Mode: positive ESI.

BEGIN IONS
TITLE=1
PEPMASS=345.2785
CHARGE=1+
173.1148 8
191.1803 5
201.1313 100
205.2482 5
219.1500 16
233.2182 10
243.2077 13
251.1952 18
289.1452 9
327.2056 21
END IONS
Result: Ion formula C23H37O2+; adduct and structure open. A better scan would help confirm this. Some main peaks are unassigned, so the spectrum may be mixed. Elutes at 1786 s.

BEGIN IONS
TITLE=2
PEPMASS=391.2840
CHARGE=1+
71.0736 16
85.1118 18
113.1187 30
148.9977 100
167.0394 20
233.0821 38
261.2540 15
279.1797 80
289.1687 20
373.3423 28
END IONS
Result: Tentative composition C24H39O4+. A better scan would help confirm this. Some main peaks are unassigned, so the spectrum may be mixed. Elutes at 1781 s.

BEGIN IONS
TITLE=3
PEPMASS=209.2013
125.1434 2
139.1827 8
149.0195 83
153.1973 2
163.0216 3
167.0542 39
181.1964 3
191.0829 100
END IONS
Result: Ion formula C13H25N2+; adduct and structure open. A better scan would help confirm this. Some main peaks are unassigned, so the spectrum may be mixed. Elutes at 1774 s.

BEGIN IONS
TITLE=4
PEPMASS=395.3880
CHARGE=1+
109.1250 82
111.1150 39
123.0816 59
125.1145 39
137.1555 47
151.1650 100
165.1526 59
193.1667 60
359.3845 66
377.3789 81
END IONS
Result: Tentative composition C26H51O2+. Some main peaks are unassigned, so the spectrum may be mixed. Elutes at 1779 s.

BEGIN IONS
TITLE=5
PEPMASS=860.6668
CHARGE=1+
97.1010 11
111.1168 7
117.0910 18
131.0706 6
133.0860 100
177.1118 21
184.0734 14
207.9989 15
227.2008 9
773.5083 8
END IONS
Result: [M+NH4]+ of C44H90O14; a weak lead is CCCCCCCCCCCCCCCCCCOCCOCCOCCOCCOCCOCCOCCOCCOCCOCCOCCOCCOCCO or something close to it. Likely class: Organooxygen compounds. Confidence 0.51. Elutes at 1781 s.
Chance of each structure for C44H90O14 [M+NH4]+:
- 51% CCCCCCCCCCCCCCCCCCOCCOCCOCCOCCOCCOCCOCCOCCOCCOCCOCCOCCOCCO
- 49% other
Peak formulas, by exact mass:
- 97.1010 C7H13+
- 111.1168 C8H15+
- 117.0910 C6H13O2+
- 131.0706 C6H11O3+
- 133.0860 C6H13O3+
- 177.1118 C8H17O4+
- 184.0734 C9H12O4+•
- 227.2008 C14H27O2+

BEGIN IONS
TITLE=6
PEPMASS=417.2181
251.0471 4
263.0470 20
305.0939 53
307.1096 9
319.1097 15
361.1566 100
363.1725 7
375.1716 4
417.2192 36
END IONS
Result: Losses from the precursor: C4H8 to 361.1566. Candidate ion formulas, none certain: C24H34O4P+ (score 0.40, explains 100%). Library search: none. Elutes at 1766 s.

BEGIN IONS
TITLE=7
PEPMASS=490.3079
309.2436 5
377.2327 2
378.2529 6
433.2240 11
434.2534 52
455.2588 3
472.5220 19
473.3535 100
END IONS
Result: Tentative composition C28H45NO4P+. This ion alone may not settle the call. Some main peaks are unassigned, so the spectrum may be mixed. Elutes at 1773 s.

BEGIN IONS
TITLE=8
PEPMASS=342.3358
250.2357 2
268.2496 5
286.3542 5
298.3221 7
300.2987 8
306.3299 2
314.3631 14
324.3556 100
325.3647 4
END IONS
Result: Tentative composition C21H44NO2+. Some main peaks are unassigned, so the spectrum may be mixed. Elutes at 1760 s.

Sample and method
Organism: Homo sapiens
Instrument: LTQ Orbitrap Velos
Time: 48 h
Method: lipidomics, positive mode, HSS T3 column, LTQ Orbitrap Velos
Treatment: mock infection
Extract: MPLEx chloroform phase (lipids)
Material: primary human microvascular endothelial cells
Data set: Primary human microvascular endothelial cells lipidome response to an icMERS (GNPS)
Keywords: omics, lipidomics, MERS-CoV
